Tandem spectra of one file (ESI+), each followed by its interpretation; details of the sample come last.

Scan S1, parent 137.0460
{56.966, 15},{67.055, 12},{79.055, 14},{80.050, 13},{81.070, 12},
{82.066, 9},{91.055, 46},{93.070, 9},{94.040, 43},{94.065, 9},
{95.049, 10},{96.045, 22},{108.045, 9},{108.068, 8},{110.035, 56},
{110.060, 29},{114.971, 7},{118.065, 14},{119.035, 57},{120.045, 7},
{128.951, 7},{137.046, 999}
Likely formula C5H4N4O ([M+H]+, ion C5H5N4O+). Eluted at 1.9 min.

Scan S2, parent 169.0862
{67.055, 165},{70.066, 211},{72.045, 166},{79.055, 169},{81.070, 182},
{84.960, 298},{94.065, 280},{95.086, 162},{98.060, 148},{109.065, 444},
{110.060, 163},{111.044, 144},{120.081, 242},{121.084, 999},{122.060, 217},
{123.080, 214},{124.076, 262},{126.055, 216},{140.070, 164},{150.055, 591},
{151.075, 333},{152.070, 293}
Losses from the precursor: H2O to 151.075, CH2O2 to 123.080, CH4S to 121.084, C2H4O2 to 109.065. Small ions: 124.076 C7H10NO+, 120.081 C8H10N+, 111.044 C6H7O2+, 110.060 C6H8NO+, 109.065 C7H9O+, 98.060 C5H8NO+, 95.086 C7H11+, 94.065 C6H8N+, 81.070 C6H9+, 79.055 C6H7+, 67.055 C5H7+. Formula: undetermined. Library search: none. Eluted at 1.9 min.

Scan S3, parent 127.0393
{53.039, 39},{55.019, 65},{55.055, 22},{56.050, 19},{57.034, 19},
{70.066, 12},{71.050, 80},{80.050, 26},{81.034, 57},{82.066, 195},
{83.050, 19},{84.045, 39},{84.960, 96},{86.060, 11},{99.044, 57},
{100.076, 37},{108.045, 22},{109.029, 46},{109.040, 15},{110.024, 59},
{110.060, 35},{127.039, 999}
Tentative composition C6H7O3+. Eluted at 2.0 min.

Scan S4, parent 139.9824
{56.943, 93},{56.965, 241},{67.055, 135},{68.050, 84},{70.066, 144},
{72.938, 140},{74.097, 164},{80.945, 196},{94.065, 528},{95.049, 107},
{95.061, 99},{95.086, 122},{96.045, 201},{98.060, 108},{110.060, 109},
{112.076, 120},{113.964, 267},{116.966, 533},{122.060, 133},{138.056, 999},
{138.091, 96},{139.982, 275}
Likely inorganic or metal-containing ion. This scan alone may not settle the call. Confidence 0.78. Eluted at 2.0 min.

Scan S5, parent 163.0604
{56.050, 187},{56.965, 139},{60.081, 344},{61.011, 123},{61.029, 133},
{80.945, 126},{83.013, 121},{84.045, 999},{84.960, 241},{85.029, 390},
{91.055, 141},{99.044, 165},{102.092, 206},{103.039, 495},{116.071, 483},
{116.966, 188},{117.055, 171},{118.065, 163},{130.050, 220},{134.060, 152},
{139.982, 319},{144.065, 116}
Tentative composition C6H11O5+. Eluted at 2.0 min.

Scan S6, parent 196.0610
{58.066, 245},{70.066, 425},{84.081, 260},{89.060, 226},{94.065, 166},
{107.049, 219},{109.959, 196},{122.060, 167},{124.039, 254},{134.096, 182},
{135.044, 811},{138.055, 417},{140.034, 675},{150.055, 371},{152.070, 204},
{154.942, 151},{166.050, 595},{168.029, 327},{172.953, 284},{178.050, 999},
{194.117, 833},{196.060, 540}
Losses from the precursor: C2H2O3 to 122.060. Small ions: 140.034 C6H6NO3+, 122.060 C7H8NO+, 107.049 C7H7O+, 94.065 C6H8N+, 70.066 C4H8N+, 58.066 C3H8N+. Formula: undetermined. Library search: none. Eluted at 2.0 min.

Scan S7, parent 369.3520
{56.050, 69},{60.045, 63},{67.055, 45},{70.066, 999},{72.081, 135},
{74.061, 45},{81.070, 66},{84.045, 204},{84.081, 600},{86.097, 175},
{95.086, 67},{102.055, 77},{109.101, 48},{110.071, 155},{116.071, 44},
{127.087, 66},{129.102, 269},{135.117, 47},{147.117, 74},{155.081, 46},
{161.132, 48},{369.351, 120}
Small ions: 147.117 C11H15+, 110.071 C5H8N3+, 102.055 C4H8NO2+, 95.086 C7H11+, 86.097 C5H12N+, 84.081 C5H10N+, 84.045 C4H6NO+, 81.070 C6H9+, 72.081 C4H10N+, 70.066 C4H8N+, 60.045 C2H6NO+, 56.050 C3H6N+. Formula: undetermined. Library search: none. Eluted at 2.0 min.

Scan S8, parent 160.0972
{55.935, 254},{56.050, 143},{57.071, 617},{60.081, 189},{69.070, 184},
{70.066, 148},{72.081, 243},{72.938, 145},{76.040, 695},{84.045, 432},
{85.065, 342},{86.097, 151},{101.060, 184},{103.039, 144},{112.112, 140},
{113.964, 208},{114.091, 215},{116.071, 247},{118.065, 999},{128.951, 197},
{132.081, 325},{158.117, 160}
Likely formula C7H13NO3 ([M+H]+, ion C7H14NO3+). Likely class: Carboxylic acids and derivatives. Confidence 0.99. Eluted at 2.0 min.
Peak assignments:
  116.071 = C5H10NO2+ (C2H4O lost)
  114.091 = C6H12NO+ (CH2O2 lost)
  103.039 = C4H7O3+ (C3H7N lost)
  101.060 = C5H9O2+ (C2H5NO lost)
  86.097 = C5H12N+ (C2H2O3 lost)
  85.065 = C5H9O+ (C2H5NO2 lost)
  84.045 = C4H6NO+ (C3H8O2 lost)
  76.040 = C2H6NO2+ (C5H8O lost)
  72.081 = C4H10N+ (C3H4O3 lost)
  70.066 = C4H8N+ (C3H6O3 lost)
  69.070 = C5H9+ (C2H5NO3 lost)
  60.081 = C3H10N+
  57.071 = C4H9+
  56.050 = C3H6N+

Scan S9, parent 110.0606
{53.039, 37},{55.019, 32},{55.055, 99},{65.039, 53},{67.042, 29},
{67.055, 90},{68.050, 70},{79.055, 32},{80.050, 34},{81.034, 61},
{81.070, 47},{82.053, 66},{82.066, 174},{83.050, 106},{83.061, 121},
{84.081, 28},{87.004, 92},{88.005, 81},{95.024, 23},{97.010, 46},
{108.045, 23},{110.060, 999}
Tentative composition C6H8NO+. Confidence 0.74. Eluted at 2.0 min.
Peak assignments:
  110.060 = C6H8NO+ (precursor)
  83.050 = C5H7O+ (HCN lost)
  82.066 = C5H8N+ (CO lost)
  81.034 = C5H5O+ (CH3N lost)
  80.050 = C5H6N+ (CH2O lost)
  68.050 = C4H6N+ (C2H2O lost)
  67.055 = C5H7+ (HNCO lost)
  65.039 = C5H5+ (CH3NO lost)
  55.055 = C4H7+ (C2HNO lost)
  55.019 = C3H3O+ (C3H5N lost)
  53.039 = C4H5+ (C2H3NO lost)

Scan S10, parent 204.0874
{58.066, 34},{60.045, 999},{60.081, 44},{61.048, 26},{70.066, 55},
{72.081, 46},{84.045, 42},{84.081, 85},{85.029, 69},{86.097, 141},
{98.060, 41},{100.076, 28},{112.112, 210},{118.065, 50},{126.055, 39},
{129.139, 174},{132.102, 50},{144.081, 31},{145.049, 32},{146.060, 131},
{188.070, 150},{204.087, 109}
Tentative composition C8H14NO5+. The call may need more than this one scan. Confidence 0.53. Eluted at 2.0 min.
Peak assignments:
  204.087 = C8H14NO5+ (precursor)
  132.102 = C6H14NO2+ (C2O3 lost)
  98.060 = C5H8NO+
  86.097 = C5H12N+
  85.029 = C4H5O2+
  84.081 = C5H10N+
  84.045 = C4H6NO+
  72.081 = C4H10N+
  70.066 = C4H8N+
  60.081 = C3H10N+
  60.045 = C2H6NO+

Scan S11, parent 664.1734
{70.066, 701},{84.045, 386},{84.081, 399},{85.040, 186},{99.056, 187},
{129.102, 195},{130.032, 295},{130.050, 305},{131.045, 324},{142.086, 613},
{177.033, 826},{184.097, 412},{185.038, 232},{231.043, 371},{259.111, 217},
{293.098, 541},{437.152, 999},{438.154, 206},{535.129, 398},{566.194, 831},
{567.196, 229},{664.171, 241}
Small ions: 130.050 C5H8NO3+, 99.056 C4H7N2O+, 85.040 C3H5N2O+, 84.081 C5H10N+, 84.045 C4H6NO+, 70.066 C4H8N+. Candidate ion formulas, none certain: C36H30N3O8S+ 0.08. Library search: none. Eluted at 2.0 min.

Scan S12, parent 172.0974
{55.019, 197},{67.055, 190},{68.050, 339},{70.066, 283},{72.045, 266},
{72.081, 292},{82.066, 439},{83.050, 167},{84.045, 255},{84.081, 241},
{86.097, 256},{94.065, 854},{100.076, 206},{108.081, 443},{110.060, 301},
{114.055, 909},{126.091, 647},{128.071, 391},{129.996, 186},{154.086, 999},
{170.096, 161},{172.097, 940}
Ion formula C8H14NO3+; adduct and structure open. This scan alone may not settle the call. Confidence 0.92. Eluted at 2.1 min.
Peak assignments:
  172.097 = C8H14NO3+ (precursor)
  154.086 = C8H12NO2+ (H2O lost)
  128.071 = C6H10NO2+ (C2H4O lost)
  126.091 = C7H12NO+ (CH2O2 lost)
  114.055 = C5H8NO2+ (C3H6O lost)
  110.060 = C6H8NO+ (C2H6O2 lost)
  108.081 = C7H10N+ (CH2O2 + H2O lost)
  100.076 = C5H10NO+ (C3H4O2 lost)
  94.065 = C6H8N+ (C2H6O3 lost)
  86.097 = C5H12N+ (C3H2O3 lost)
  84.081 = C5H10N+ (C3H4O3 lost)
  84.045 = C4H6NO+ (C4H8O2 lost)
  83.050 = C5H7O+ (C3H7NO2 lost)
  82.066 = C5H8N+ (C3H6O3 lost)
  72.081 = C4H10N+
  72.045 = C3H6NO+
  70.066 = C4H8N+
  68.050 = C4H6N+
  67.055 = C5H7+
  55.019 = C3H3O+

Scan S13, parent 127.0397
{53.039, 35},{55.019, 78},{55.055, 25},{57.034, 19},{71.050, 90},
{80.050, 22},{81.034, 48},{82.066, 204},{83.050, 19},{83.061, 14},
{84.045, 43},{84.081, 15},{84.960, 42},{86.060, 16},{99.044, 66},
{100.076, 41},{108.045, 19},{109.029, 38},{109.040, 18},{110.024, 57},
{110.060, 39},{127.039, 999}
Losses from the precursor: H2O to 109.029, CO to 99.044, CH2O2 to 81.034, C2H2O3 to 53.039. Small ions: 109.029 C6H5O2+, 99.044 C5H7O2+, 83.050 C5H7O+, 81.034 C5H5O+, 71.050 C4H7O+, 57.034 C3H5O+, 55.055 C4H7+, 55.019 C3H3O+, 53.039 C4H5+. Formula: undetermined. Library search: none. Eluted at 2.1 min.

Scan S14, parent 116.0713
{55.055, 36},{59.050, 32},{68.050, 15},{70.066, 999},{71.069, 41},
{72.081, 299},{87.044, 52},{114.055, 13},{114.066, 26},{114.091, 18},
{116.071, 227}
Losses from the precursor: CO2 to 72.081, CH2O2 to 70.066. Small ions: 87.044 C4H7O2+, 72.081 C4H10N+, 70.066 C4H8N+. Formula: undetermined. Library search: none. Eluted at 2.2 min.

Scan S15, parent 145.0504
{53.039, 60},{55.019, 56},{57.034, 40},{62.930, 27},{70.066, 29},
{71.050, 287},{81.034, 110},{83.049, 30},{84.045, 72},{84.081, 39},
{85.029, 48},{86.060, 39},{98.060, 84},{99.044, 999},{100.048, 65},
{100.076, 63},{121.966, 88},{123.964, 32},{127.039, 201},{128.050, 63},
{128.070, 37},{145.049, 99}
Losses from the precursor: CH2O2 to 99.044, CH2O2 + H2O to 81.034, C2H2O3 to 71.050. Small ions: 128.050 C9H6N+, 99.044 C5H7O2+, 84.045 C4H6NO+, 81.034 C5H5O+, 71.050 C4H7O+, 55.019 C3H3O+, 53.039 C4H5+. Formula: undetermined. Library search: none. Eluted at 2.3 min.

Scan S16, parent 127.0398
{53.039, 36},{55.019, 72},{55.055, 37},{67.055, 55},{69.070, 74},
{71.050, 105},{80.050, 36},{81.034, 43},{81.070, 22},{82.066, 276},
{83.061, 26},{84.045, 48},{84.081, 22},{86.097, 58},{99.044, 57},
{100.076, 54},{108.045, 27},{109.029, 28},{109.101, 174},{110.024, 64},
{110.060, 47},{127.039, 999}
Losses from the precursor: H2O to 109.029, CO to 99.044, CH2O2 to 81.034, C2H2O3 to 53.039. Small ions: 109.029 C6H5O2+, 99.044 C5H7O2+, 81.034 C5H5O+, 71.050 C4H7O+, 67.055 C5H7+, 55.055 C4H7+, 55.019 C3H3O+, 53.039 C4H5+. Formula: undetermined. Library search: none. Eluted at 2.3 min.

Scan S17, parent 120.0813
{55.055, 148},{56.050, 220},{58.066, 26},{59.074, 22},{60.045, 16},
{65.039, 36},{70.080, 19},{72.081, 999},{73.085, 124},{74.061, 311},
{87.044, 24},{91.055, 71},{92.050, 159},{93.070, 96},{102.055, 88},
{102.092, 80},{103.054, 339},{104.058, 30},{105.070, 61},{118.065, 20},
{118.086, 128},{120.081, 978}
Ion formula C8H10N+; adduct and structure open. Eluted at 2.4 min.

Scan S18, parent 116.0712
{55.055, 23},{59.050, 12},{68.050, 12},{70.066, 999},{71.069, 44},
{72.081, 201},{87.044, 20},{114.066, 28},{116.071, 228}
Losses from the precursor: CO2 to 72.081, CH2O2 to 70.066. Small ions: 72.081 C4H10N+, 70.066 C4H8N+. Formula: undetermined. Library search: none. Eluted at 2.4 min.

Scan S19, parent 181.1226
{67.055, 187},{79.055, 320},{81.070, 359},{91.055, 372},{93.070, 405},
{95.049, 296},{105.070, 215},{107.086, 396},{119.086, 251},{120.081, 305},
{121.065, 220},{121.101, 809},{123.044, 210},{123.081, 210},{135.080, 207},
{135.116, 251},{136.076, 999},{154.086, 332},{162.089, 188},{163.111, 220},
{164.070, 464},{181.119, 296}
Losses from the precursor: C2H6O to 135.080, C2H4O2 to 121.101. Small ions: 135.116 C10H15+, 123.081 C8H11O+, 123.044 C7H7O2+, 121.101 C9H13+, 120.081 C8H10N+, 119.086 C9H11+, 107.086 C8H11+, 105.070 C8H9+, 95.049 C6H7O+, 93.070 C7H9+, 91.055 C7H7+, 81.070 C6H9+, 79.055 C6H7+, 67.055 C5H7+. Formula: undetermined. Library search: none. Eluted at 2.4 min.

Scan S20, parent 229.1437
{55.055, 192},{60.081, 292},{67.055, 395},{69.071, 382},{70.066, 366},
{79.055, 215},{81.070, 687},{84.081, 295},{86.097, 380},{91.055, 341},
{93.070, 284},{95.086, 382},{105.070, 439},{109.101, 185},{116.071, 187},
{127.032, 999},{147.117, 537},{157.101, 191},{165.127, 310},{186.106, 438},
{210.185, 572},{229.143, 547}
Losses from the precursor: CH2O2 + H2O to 165.127. Small ions: 109.101 C8H13+, 95.086 C7H11+, 93.070 C7H9+, 86.097 C5H12N+, 84.081 C5H10N+, 81.070 C6H9+, 79.055 C6H7+, 70.066 C4H8N+, 69.071 C5H9+, 67.055 C5H7+, 60.081 C3H10N+, 55.055 C4H7+. Formula: undetermined. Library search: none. Eluted at 2.4 min.

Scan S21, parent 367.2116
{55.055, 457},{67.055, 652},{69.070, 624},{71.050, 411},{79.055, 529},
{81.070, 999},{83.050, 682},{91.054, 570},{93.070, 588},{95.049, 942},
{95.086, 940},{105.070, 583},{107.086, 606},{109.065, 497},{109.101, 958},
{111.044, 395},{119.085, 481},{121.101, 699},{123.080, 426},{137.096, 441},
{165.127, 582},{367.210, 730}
Small ions: 121.101 C9H13+, 119.085 C9H11+, 109.101 C8H13+, 109.065 C7H9O+, 107.086 C8H11+, 105.070 C8H9+, 95.086 C7H11+, 95.049 C6H7O+, 93.070 C7H9+, 91.054 C7H7+, 83.050 C5H7O+, 81.070 C6H9+, 79.055 C6H7+, 71.050 C4H7O+, 69.070 C5H9+, 67.055 C5H7+, 55.055 C4H7+. Formula: undetermined. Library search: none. Eluted at 2.5 min.

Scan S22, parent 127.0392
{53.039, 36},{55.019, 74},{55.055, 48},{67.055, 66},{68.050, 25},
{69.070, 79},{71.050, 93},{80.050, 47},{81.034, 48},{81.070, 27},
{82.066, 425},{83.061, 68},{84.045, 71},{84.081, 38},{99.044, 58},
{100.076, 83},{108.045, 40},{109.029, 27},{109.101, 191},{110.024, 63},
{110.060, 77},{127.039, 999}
Ion formula C6H7O3+; adduct and structure open. Eluted at 2.5 min.

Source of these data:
Source: Mus musculus
Mass spectrometer: Q Exactive Plus
Method: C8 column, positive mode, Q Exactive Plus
Material: liver
Strain: C3H/HeJ
Health: acute Chagas disease
Treatment: infected, vehicle (water)
Time: 17 days after infection
Title: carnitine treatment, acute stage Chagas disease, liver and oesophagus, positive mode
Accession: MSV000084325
